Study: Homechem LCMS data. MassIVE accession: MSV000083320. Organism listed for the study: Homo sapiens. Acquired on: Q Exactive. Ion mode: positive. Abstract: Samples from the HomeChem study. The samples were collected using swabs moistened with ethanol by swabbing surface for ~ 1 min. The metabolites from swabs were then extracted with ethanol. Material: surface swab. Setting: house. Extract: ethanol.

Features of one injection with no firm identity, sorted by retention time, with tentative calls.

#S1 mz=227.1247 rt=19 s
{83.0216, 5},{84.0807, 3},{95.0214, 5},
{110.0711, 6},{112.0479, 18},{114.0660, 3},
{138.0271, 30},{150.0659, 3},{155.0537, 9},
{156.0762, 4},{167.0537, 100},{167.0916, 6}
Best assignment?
Likely siloxane background ion.

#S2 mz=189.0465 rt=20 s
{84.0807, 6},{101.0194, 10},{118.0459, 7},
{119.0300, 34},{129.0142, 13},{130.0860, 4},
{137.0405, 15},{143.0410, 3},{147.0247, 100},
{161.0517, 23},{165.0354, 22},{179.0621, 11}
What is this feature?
Losses from the precursor: CO to 161.0517. Formula: undetermined. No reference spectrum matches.

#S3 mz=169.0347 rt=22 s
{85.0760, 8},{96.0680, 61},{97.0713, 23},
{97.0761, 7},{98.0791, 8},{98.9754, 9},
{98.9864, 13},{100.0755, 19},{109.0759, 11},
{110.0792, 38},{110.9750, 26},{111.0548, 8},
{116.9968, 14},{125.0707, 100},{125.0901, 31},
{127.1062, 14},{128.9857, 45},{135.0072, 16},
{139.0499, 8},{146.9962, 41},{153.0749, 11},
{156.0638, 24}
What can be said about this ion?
Tentative composition C5H5N4O3+. A better scan would help confirm this. Some main peaks are unassigned, so the spectrum may be mixed.

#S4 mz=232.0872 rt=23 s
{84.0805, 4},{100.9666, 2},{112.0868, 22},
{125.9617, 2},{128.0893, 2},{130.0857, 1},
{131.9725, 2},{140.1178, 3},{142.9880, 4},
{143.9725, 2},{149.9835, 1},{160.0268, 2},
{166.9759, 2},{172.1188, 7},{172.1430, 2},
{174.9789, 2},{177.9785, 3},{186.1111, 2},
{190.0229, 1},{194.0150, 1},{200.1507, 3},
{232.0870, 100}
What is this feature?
By mass alone: 172.1188 C6H14N5O+, 140.1178 C7H14N3+, 112.0868 C5H10N3+. Formula: undetermined. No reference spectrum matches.

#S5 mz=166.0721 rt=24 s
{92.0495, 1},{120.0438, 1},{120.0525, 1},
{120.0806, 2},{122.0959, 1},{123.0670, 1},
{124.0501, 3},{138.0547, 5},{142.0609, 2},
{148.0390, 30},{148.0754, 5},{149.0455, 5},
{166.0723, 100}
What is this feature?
Composition C6H8N5O+; not identified further. A better scan would help confirm this.

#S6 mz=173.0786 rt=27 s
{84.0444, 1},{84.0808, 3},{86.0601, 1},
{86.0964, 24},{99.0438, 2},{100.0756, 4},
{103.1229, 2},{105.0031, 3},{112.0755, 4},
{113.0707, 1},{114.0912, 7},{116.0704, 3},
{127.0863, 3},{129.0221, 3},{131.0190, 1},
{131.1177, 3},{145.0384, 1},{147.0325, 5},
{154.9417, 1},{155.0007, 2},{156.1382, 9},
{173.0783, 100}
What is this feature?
By mass alone: 127.0863 C6H11N2O+, 116.0704 C5H10NO2+, 113.0707 C5H9N2O+, 100.0756 C5H10NO+, 99.0438 C5H7O2+. Formula: undetermined. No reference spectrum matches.

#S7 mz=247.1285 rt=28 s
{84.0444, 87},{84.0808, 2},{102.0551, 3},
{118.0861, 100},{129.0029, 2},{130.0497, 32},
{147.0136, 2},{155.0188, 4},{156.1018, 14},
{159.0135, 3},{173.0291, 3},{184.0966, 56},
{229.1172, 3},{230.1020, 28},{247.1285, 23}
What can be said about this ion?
Likely gamma-glutamylvaline, CC(C)C(NC(=O)CCC(N)C(=O)O)C(=O)O (C10H18N2O5, [M+H]+). Class: Carboxylic acids and derivatives.
Candidates for C10H18N2O5 [M+H]+, with the chance of each: gamma-glutamylvaline, CC(C)C(NC(=O)CCC(N)C(=O)O)C(=O)O 72%; 2-amino-5-[[(1S)-1-carboxybutyl]amino]-5-oxopentanoic acid, CCCC(NC(=O)CCC(N)C(=O)O)C(=O)O 8%; other 20%
Annotated peaks: m/z 247.1285 C10H19N2O5+ precursor; m/z 230.1020 C10H16NO5+; m/z 184.0966 C9H14NO3+; m/z 156.1018 C8H14NO2+; m/z 130.0497 C5H8NO3+; m/z 118.0861 C5H12NO2+; m/z 84.0444 C4H6NO+

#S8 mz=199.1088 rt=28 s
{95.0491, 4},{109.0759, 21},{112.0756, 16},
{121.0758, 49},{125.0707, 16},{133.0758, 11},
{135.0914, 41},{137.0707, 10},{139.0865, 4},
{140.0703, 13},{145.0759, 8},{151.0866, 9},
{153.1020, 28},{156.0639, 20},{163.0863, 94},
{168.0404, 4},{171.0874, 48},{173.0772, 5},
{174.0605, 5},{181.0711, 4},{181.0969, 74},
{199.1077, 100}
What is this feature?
By mass alone: 153.1020 C8H13N2O+, 151.0866 C8H11N2O+, 145.0759 C9H9N2+, 140.0703 C7H10NO2+, 137.0707 C7H9N2O+, 135.0914 C8H11N2+, 133.0758 C8H9N2+, 125.0707 C6H9N2O+, 121.0758 C7H9N2+, 112.0756 C6H10NO+, 109.0759 C6H9N2+. Formula: undetermined. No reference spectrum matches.

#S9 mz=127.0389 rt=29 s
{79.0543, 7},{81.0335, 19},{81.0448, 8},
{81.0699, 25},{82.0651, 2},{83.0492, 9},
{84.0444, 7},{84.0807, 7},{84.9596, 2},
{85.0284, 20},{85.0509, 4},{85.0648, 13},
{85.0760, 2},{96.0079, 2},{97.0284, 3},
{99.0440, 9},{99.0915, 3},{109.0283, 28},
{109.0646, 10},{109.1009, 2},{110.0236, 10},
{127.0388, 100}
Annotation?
Losses from the precursor: H2O to 109.0283, C2H2O to 85.0284, CO2 to 83.0492, CH2O2 to 81.0335. By mass alone: 109.0283 C6H5O2+, 99.0440 C5H7O2+, 97.0284 C5H5O2+, 96.0079 C4H2NO2+, 85.0284 C4H5O2+, 83.0492 C5H7O+, 81.0448 C4H5N2+, 81.0335 C5H5O+, 79.0543 C6H7+. Formula: undetermined. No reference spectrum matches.

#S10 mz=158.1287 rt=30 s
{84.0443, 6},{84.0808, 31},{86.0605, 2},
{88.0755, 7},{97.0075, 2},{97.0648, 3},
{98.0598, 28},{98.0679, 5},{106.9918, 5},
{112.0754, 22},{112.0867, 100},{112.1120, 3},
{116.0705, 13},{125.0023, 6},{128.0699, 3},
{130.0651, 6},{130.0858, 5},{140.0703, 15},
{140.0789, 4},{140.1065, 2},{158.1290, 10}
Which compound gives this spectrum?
Ion C7H16N3O+, likely [M+H]+ of C7H15N3O; structure open.
Annotated peaks: m/z 158.1290 C7H16N3O+ precursor; m/z 112.0867 C5H10N3+; m/z 112.0754 C6H10NO+; m/z 98.0598 C5H8NO+; m/z 88.0755 C4H10NO+; m/z 84.0808 C5H10N+; m/z 84.0443 C4H6NO+

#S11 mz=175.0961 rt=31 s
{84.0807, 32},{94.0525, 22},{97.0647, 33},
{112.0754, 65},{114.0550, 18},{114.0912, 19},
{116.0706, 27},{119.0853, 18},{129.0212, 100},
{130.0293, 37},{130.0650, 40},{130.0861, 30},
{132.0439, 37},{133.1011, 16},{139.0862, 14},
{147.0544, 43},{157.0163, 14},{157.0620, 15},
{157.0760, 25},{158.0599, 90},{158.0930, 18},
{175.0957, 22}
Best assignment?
By mass alone: 130.0861 C6H12NO2+, 130.0650 C9H8N+, 116.0706 C5H10NO2+, 114.0912 C6H12NO+, 114.0550 C5H8NO2+, 112.0754 C6H10NO+, 97.0647 C6H9O+, 84.0807 C5H10N+. Formula: undetermined. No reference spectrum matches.

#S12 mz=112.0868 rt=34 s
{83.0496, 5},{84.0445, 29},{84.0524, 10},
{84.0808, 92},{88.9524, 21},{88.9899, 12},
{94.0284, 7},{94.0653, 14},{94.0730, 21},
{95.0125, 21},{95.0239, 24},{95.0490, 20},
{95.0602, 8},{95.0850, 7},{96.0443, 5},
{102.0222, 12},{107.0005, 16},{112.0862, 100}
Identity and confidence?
Ion C5H10N3+, likely [M+H]+ of C5H9N3; structure open.

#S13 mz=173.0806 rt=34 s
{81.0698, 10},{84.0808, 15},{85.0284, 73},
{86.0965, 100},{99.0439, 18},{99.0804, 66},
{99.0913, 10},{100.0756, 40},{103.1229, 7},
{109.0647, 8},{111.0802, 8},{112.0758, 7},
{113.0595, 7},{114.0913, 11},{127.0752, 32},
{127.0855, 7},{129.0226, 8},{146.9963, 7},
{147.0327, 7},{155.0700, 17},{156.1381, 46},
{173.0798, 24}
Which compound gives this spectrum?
Losses from the precursor: H2O to 155.0700, CH2O2 to 127.0752, C2H2O3 to 99.0804. By mass alone: 155.0700 C8H11O3+, 127.0752 C7H11O2+, 113.0595 C6H9O2+, 112.0758 C6H10NO+, 111.0802 C7H11O+, 109.0647 C7H9O+, 100.0756 C5H10NO+, 99.0913 C5H11N2+, 99.0804 C6H11O+, 99.0439 C5H7O2+, 85.0284 C4H5O2+, 81.0698 C6H9+. Formula: undetermined. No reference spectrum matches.

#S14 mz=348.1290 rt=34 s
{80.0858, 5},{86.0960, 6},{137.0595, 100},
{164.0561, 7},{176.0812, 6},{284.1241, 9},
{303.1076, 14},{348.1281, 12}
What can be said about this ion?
Losses from the precursor: CH3NO to 303.1076. Formula candidates: C14H22NO9+, score 0.63. If C14H22NO9+: peaks explained: 303.1076 C13H19O8+, 164.0561 C5H10NO5+, 137.0595 C8H9O2+. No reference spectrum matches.

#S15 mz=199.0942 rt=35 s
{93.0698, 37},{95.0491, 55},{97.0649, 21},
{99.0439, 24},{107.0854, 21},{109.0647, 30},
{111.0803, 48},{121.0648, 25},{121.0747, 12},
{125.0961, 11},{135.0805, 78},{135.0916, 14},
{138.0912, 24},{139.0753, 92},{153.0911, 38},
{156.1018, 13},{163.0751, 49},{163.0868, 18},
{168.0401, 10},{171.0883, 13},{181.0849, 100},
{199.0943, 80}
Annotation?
Tentative composition C6H11N6O2+. A better scan would help confirm this.

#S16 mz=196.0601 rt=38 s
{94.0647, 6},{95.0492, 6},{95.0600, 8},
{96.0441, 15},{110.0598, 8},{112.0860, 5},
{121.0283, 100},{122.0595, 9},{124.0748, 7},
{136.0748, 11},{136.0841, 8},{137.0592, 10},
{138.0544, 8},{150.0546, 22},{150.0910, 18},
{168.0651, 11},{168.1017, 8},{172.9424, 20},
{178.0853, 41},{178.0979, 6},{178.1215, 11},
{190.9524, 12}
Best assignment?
[M+H]+ of C9H9NO4; best candidate, uncertain: m-Hydroxyhippuric acid, O=C(O)CNC(=O)c1cccc(O)c1.
Candidates for C9H9NO4 [M+H]+, with the chance of each: m-Hydroxyhippuric acid, O=C(O)CNC(=O)c1cccc(O)c1 68%; other 32%
Annotated peaks: m/z 168.0651 C8H10NO3+; m/z 150.0546 C8H8NO2+; m/z 138.0544 C7H8NO2+; m/z 137.0592 C8H9O2+; m/z 124.0748 C7H10NO+; m/z 122.0595 C7H8NO+; m/z 121.0283 C7H5O2+; m/z 110.0598 C6H8NO+; m/z 96.0441 C5H6NO+; m/z 95.0492 C6H7O+; m/z 94.0647 C6H8N+

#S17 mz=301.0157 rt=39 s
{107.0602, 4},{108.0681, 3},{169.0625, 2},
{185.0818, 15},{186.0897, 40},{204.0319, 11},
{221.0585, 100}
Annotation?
Losses from the precursor: SO3 to 221.0585. Formula candidates: C10H10ClN4O3S+, score 0.11. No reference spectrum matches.

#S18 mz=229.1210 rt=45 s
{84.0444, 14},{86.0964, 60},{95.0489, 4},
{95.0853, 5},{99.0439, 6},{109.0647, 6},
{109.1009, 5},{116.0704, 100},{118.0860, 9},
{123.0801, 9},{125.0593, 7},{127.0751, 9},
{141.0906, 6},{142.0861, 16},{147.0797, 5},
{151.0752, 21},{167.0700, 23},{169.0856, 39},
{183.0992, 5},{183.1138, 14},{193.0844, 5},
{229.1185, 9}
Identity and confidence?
Losses from the precursor: C6H6 to 151.0752. By mass alone: 127.0751 C7H11O2+, 123.0801 C8H11O+, 109.1009 C8H13+, 109.0647 C7H9O+, 99.0439 C5H7O2+, 86.0964 C5H12N+. Formula: undetermined. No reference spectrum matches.

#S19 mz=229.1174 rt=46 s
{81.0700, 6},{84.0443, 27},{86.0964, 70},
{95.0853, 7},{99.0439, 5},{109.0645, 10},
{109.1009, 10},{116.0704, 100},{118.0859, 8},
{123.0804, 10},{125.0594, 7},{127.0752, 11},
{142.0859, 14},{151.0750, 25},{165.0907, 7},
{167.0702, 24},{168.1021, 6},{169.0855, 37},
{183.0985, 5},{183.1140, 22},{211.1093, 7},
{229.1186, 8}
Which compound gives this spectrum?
Tentative composition C10H17N2O4+. Class: Carboxylic acids and derivatives.
Annotated peaks: m/z 229.1186 C10H17N2O4+ precursor; m/z 169.0855 C9H13O3+; m/z 168.1021 C9H14NO2+; m/z 167.0702 C9H11O3+; m/z 151.0750 C9H11O2+; m/z 142.0859 C7H12NO2+; m/z 127.0752 C7H11O2+; m/z 125.0594 C7H9O2+; m/z 123.0804 C8H11O+; m/z 118.0859 C5H12NO2+; m/z 116.0704 C5H10NO2+; m/z 109.1009 C8H13+; m/z 109.0645 C7H9O+; m/z 99.0439 C5H7O2+; m/z 95.0853 C7H11+; m/z 86.0964 C5H12N+; m/z 84.0443 C4H6NO+; m/z 81.0700 C6H9+

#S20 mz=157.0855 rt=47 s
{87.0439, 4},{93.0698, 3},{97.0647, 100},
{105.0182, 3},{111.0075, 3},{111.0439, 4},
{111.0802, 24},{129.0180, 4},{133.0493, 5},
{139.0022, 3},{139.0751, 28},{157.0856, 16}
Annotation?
Composition C8H13O3+; not identified further. A better scan would help confirm this.
Annotated peaks: m/z 157.0856 C8H13O3+ precursor; m/z 139.0751 C8H11O2+; m/z 111.0802 C7H11O+; m/z 111.0439 C6H7O2+; m/z 97.0647 C6H9O+; m/z 87.0439 C4H7O2+

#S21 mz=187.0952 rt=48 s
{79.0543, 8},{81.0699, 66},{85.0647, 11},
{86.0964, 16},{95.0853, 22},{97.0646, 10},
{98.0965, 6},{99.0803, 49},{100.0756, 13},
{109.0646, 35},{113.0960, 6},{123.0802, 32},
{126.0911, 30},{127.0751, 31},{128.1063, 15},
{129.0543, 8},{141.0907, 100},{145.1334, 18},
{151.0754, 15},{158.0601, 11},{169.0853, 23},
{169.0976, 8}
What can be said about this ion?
Losses from the precursor: H2O to 169.0853, CH2O2 to 141.0907, C2H4O2 to 127.0751, CH2O2 + H2O to 123.0802. By mass alone: 141.0907 C8H13O2+, 129.0543 C6H9O3+, 127.0751 C7H11O2+, 126.0911 C7H12NO+, 123.0802 C8H11O+, 113.0960 C7H13O+, 109.0646 C7H9O+, 99.0803 C6H11O+, 97.0646 C6H9O+, 95.0853 C7H11+, 85.0647 C5H9O+, 81.0699 C6H9+, 79.0543 C6H7+. Formula: undetermined. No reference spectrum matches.

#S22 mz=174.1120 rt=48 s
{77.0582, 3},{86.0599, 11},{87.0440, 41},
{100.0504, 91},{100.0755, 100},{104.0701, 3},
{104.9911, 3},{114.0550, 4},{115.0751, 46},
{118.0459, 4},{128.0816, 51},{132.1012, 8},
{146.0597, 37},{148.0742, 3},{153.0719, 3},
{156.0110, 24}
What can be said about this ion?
Ion C8H16NO3+, likely [M+H]+ of C8H15NO3; structure open.
